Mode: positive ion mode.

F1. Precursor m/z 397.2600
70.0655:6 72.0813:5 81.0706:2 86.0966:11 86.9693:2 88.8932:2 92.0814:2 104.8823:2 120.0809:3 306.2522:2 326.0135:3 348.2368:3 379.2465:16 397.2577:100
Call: Fragments with one fitting formula: 120.0809 C8H10N+, 86.0966 C5H12N+, 81.0706 C6H9+, 72.0813 C4H10N+, 70.0655 C4H8N+. Possible markers: 120.0809 (phenylalanine immonium), 86.0966 (leucine or isoleucine immonium), 70.0655 (proline immonium). tR 4.0 min.

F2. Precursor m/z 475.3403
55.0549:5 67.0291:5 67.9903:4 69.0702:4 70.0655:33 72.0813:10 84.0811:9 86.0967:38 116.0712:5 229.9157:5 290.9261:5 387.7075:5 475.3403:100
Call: Fragments with one fitting formula: 116.0712 C5H10NO2+, 86.0967 C5H12N+, 84.0811 C5H10N+, 72.0813 C4H10N+, 70.0655 C4H8N+, 69.0702 C5H9+, 67.0291 C3H3N2+, 55.0549 C4H7+. Possible markers: 86.0967 (leucine or isoleucine immonium), 84.0811 (lysine or pipecolate immonium), 70.0655 (proline immonium). tR 4.0 min.

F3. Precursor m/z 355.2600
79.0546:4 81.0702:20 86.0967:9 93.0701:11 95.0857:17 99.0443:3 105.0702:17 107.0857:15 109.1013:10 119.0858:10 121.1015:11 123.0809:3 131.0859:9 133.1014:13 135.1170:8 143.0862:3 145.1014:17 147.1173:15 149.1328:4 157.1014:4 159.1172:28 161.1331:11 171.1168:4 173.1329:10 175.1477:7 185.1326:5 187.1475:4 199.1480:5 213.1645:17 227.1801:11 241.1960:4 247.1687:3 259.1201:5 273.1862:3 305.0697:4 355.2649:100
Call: Fragments with one fitting formula: 173.1329 C13H17+, 161.1331 C12H17+, 159.1172 C12H15+, 149.1328 C11H17+, 147.1173 C11H15+, 145.1014 C11H13+, 143.0862 C11H11+, 135.1170 C10H15+, 133.1014 C10H13+, 131.0859 C10H11+, 123.0809 C8H11O+, 121.1015 C9H13+, 119.0858 C9H11+, 109.1013 C8H13+, 107.0857 C8H11+, 105.0702 C8H9+, 99.0443 C5H7O2+, 95.0857 C7H11+, 93.0701 C7H9+, 86.0967 C5H12N+, 81.0702 C6H9+, 79.0546 C6H7+. Possible markers: 86.0967 (leucine or isoleucine immonium). Tentative formulas, best first: C19H35N2O4+, score 0.40. tR 4.0 min.

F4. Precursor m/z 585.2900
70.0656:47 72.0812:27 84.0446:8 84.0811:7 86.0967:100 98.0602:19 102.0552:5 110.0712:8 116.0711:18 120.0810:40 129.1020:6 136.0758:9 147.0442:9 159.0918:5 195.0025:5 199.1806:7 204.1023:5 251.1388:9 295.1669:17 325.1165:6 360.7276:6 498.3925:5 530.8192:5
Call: Best ion formula, uncertain: C30H41N4O8+. A better scan would help confirm this. Estimated probability 0.52. tR 4.1 min.
Peak assignments: 251.1388: C13H19N2O3+; 204.1023: C12H14NO2+; 199.1806: C11H23N2O+; 159.0918: C10H11N2+; 147.0442: C9H7O2+; 136.0758: C8H10NO+; 129.1020: C6H13N2O+; 120.0810: C8H10N+; 116.0711: C5H10NO2+; 110.0712: C5H8N3+; 102.0552: C4H8NO2+; 98.0602: C5H8NO+; 86.0967: C5H12N+; 84.0811: C5H10N+; 84.0446: C4H6NO+; 72.0812: C4H10N+; 70.0656: C4H8N+

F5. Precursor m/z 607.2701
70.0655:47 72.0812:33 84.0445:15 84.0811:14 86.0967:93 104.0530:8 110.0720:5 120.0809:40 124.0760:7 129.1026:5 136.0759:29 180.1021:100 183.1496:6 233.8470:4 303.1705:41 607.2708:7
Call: Fragments with one fitting formula: 136.0759 C8H10NO+, 129.1026 C6H13N2O+, 124.0760 C7H10NO+, 120.0809 C8H10N+, 86.0967 C5H12N+, 84.0811 C5H10N+, 84.0445 C4H6NO+, 72.0812 C4H10N+, 70.0655 C4H8N+. Possible markers: 136.0759 (tyrosine immonium), 120.0809 (phenylalanine immonium), 86.0967 (leucine or isoleucine immonium). Tentative formulas, best first: C26H43N2O14+, score 0.18. tR 4.1 min.

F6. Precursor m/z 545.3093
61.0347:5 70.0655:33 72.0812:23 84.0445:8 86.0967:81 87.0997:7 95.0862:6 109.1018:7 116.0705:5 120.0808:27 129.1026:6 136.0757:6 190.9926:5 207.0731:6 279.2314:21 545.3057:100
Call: Fragments with one fitting formula: 136.0757 C8H10NO+, 129.1026 C6H13N2O+, 120.0808 C8H10N+, 116.0705 C5H10NO2+, 109.1018 C8H13+, 95.0862 C7H11+, 86.0967 C5H12N+, 84.0445 C4H6NO+, 72.0812 C4H10N+, 70.0655 C4H8N+. Possible markers: 120.0808 (phenylalanine immonium), 86.0967 (leucine or isoleucine immonium), 70.0655 (proline immonium). tR 4.1 min.

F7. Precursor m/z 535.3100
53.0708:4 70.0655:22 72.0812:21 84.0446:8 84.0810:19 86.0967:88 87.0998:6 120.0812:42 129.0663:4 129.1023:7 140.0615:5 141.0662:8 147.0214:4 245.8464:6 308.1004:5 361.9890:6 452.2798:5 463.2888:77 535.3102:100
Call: Fragments with one fitting formula: 141.0662 C6H9N2O2+, 129.1023 C6H13N2O+, 129.0663 C5H9N2O2+, 120.0812 C8H10N+, 86.0967 C5H12N+, 84.0810 C5H10N+, 84.0446 C4H6NO+, 72.0812 C4H10N+, 70.0655 C4H8N+. Possible markers: 120.0812 (phenylalanine immonium), 86.0967 (leucine or isoleucine immonium), 84.0810 (lysine or pipecolate immonium). tR 4.1 min.

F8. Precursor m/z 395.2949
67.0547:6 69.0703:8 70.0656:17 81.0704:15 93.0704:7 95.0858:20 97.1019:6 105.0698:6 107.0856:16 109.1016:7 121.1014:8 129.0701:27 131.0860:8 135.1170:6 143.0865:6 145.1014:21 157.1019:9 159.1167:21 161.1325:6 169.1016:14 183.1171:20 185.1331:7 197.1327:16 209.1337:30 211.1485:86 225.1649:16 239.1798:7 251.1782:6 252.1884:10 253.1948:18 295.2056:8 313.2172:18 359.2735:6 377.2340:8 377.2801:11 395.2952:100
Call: Fragments with one fitting formula: 169.1016 C13H13+, 161.1325 C12H17+, 159.1167 C12H15+, 157.1019 C12H13+, 145.1014 C11H13+, 135.1170 C10H15+, 131.0860 C10H11+, 129.0701 C10H9+, 121.1014 C9H13+, 109.1016 C8H13+, 107.0856 C8H11+, 105.0698 C8H9+, 95.0858 C7H11+, 93.0704 C7H9+, 81.0704 C6H9+, 70.0656 C4H8N+, 69.0703 C5H9+, 67.0547 C5H7+. Possible markers: 70.0656 (proline immonium). tR 4.1 min.

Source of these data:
Sample origin: Mus musculus
Mass spectrometer: Q Exactive
Study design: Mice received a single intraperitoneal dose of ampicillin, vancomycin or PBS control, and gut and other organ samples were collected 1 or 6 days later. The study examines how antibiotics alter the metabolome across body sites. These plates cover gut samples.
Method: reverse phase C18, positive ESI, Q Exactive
Extract: methanol-water (1:1)
Material: caecum
Study: ABX 3D Mouse Plates 1-16
Tags: 3DMouse
Accession: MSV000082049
